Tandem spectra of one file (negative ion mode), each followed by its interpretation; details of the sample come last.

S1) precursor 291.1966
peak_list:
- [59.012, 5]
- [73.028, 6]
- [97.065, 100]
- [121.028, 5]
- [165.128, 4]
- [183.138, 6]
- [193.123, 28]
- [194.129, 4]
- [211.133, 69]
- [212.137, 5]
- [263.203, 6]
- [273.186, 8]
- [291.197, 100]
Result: Ion formula probably C18H27O3-. The call may need more than this one scan. Energy setting: 27.5.

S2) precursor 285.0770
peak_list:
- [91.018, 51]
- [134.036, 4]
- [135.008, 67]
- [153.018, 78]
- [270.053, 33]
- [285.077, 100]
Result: Ion formula C16H13O5-; adduct and structure open. Energy setting: 27.5.

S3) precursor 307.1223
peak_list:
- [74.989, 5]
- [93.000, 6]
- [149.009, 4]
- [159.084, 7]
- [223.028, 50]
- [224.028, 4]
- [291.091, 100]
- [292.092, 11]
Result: Formula candidates: C13H23O6S- (45% of fragment height). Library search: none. Energy setting: 27.5.

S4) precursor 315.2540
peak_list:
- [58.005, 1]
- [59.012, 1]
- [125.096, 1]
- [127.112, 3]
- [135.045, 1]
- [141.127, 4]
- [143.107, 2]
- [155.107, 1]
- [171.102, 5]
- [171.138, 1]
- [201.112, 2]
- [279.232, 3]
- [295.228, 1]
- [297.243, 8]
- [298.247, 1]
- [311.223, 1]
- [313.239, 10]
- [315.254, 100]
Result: Precursor loses H2O to 297.243, 2 H2O to 279.232. Ion formula probably C18H35O4-. The call may need more than this one scan. Energy setting: 27.5.

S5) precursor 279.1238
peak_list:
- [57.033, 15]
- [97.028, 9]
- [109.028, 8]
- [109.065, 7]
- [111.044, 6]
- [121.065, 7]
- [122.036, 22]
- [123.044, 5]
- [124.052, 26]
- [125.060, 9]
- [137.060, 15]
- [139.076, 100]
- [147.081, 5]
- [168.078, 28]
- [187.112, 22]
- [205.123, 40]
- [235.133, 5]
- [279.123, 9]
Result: Precursor loses C2H2O3 to 205.123. Fragments with one fitting formula: 124.052 C5H6N3O-, 122.036 C5H4N3O-. No confident formula. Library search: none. Energy setting: 27.5.

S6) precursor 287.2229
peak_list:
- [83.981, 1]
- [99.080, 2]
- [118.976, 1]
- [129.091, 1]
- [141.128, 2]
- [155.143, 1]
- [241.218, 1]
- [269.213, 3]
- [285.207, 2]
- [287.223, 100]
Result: Precursor loses H2O to 269.213, CH2O2 to 241.218. No confident formula. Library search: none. Energy setting: 27.5.

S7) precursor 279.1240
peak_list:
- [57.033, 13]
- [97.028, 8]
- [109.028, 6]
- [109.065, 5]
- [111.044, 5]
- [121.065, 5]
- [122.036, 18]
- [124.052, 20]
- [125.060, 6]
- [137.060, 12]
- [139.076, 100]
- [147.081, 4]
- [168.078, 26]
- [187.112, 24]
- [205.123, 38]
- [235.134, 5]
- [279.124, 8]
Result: Precursor loses C2H2O3 to 205.123. Fragments with one fitting formula: 124.052 C5H6N3O-, 122.036 C5H4N3O-. No confident formula. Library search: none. Energy setting: 27.5.

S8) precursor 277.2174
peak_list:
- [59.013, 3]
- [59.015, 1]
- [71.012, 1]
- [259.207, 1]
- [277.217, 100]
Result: Precursor loses H2O to 259.207. Ion formula C18H29O2-; adduct and structure open. Energy setting: 27.5.

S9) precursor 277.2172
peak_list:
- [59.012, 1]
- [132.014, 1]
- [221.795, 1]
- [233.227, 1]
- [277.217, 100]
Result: Precursor loses CO2 to 233.227. A weak lead: FA 18:3, C18H30O2, [M-H]-. Energy setting: 27.5.

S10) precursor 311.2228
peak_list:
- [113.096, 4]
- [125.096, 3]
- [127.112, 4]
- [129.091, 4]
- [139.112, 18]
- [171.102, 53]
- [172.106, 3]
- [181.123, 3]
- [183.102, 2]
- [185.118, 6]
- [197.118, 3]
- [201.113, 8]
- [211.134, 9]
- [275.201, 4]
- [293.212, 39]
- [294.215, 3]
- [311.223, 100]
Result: Precursor loses H2O to 293.212. Ion formula probably C18H31O4-. The call may need more than this one scan. Energy setting: 27.5.

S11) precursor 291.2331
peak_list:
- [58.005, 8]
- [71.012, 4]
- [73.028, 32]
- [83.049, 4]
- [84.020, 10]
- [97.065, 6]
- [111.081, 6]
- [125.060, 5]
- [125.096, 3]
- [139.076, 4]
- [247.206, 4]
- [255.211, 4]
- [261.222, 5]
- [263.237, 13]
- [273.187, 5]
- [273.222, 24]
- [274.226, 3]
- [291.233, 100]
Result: Precursor loses H2O to 273.222, CO to 263.237, CH2O to 261.222, 2 H2O to 255.211. No confident formula. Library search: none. Energy setting: 27.5.

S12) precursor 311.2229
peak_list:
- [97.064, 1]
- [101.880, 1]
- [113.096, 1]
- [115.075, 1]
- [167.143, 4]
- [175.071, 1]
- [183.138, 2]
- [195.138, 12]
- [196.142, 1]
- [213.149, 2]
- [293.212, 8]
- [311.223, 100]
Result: Precursor loses H2O to 293.212. Ion formula probably C18H31O4-. The call may need more than this one scan. Energy setting: 27.5.
Candidates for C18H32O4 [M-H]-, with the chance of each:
CCCCCC1OC1CC1OC1CCCCCCCC(=O)O (0.11)
not listed (0.89)

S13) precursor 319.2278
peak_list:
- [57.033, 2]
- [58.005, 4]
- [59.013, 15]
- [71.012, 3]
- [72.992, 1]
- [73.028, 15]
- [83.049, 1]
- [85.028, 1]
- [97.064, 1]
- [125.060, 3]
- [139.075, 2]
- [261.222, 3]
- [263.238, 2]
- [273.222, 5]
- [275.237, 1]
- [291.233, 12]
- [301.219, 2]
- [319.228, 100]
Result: Precursor loses H2O to 301.219, CO to 291.233, CH2O2 to 273.222. No confident formula. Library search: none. Energy setting: 27.5.

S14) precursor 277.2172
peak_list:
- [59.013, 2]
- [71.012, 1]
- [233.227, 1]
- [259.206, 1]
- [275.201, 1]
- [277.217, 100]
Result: Precursor loses H2O to 259.206, CO2 to 233.227. Ion formula C18H29O2-; adduct and structure open. Energy setting: 27.5.

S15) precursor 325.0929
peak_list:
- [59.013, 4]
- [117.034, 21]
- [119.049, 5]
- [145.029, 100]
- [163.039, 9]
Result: Ion formula probably C15H17O8-. The call may need more than this one scan. Energy setting: 27.5.

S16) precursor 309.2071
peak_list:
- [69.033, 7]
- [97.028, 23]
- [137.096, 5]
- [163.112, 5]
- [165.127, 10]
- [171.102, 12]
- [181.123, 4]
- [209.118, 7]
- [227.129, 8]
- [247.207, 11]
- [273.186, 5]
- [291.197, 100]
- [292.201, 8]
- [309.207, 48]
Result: Precursor loses H2O to 291.197. Ion formula probably C18H29O4-. The call may need more than this one scan. Energy setting: 27.5.

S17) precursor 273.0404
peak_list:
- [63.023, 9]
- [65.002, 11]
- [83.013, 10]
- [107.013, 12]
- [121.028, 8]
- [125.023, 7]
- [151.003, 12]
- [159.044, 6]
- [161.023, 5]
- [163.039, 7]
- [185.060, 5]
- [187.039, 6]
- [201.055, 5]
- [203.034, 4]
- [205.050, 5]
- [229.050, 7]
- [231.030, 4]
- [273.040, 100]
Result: Precursor loses C2H2O to 231.030, CO2 to 229.050, C3H2O3 to 187.039. No confident formula. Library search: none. Energy setting: 27.5.

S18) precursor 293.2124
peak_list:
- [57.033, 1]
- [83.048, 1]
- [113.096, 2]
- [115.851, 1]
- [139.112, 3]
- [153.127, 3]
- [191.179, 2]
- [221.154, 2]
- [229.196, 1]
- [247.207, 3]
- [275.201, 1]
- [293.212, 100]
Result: Precursor loses H2O to 275.201, CH2O2 to 247.207, CH2O2 + H2O to 229.196. Ion formula probably C18H29O3-. The call may need more than this one scan. Energy setting: 27.5.

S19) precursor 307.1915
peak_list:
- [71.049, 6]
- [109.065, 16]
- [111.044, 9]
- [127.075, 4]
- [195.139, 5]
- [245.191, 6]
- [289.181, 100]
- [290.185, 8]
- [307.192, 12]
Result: Precursor loses H2O to 289.181. Ion formula probably C18H27O4-. The call may need more than this one scan. Energy setting: 27.5.

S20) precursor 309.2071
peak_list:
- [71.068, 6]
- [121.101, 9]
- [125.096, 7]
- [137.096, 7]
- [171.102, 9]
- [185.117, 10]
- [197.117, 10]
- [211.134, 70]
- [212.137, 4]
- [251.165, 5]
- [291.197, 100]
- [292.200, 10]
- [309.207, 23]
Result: Precursor loses H2O to 291.197. Ion formula probably C18H29O4-. The call may need more than this one scan. Energy setting: 27.5.

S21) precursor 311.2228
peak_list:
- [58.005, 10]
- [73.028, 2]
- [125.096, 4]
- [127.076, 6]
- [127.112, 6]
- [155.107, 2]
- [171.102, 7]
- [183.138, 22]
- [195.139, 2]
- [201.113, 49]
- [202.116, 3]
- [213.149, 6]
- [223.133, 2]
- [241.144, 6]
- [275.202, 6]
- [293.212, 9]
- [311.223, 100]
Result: Precursor loses H2O to 293.212, 2 H2O to 275.202. A weak lead: FA 18:2;O2, C18H32O4, [M-H]-. Energy setting: 27.5.

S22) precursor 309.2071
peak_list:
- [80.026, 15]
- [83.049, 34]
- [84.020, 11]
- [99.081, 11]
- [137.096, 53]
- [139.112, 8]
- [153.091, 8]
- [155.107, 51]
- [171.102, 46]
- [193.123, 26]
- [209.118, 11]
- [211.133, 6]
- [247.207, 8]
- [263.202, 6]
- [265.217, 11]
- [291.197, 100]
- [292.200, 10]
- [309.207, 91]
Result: Precursor loses H2O to 291.197, CO2 to 265.217. Ion formula probably C18H29O4-. The call may need more than this one scan. Energy setting: 27.5.

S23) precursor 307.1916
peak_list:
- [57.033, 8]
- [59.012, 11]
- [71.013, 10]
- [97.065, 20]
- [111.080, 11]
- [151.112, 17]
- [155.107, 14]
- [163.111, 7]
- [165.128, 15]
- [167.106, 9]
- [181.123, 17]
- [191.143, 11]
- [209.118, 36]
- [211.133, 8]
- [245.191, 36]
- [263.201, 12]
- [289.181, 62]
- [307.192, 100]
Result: Precursor loses H2O to 289.181, CO2 to 263.201. No confident formula. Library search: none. Energy setting: 27.5.

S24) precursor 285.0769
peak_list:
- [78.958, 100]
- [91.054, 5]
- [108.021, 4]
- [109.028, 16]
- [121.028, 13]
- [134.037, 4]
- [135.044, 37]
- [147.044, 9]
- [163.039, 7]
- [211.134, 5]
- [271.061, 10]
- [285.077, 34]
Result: Ion formula C16H13O5-; adduct and structure open. Energy setting: 27.5.

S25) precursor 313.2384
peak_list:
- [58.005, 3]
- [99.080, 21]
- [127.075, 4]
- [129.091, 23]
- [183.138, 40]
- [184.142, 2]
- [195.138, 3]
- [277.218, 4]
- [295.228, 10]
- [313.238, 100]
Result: Precursor loses H2O to 295.228, 2 H2O to 277.218. Ion formula probably C18H33O4-. The call may need more than this one scan. Energy setting: 27.5.

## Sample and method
Species named by the depositors: Sesbania cannabina
Acquired on: Q Exactive
Dataset: Reference metabolome of Sesbania cannabina, several tissues, redundant spectra removed
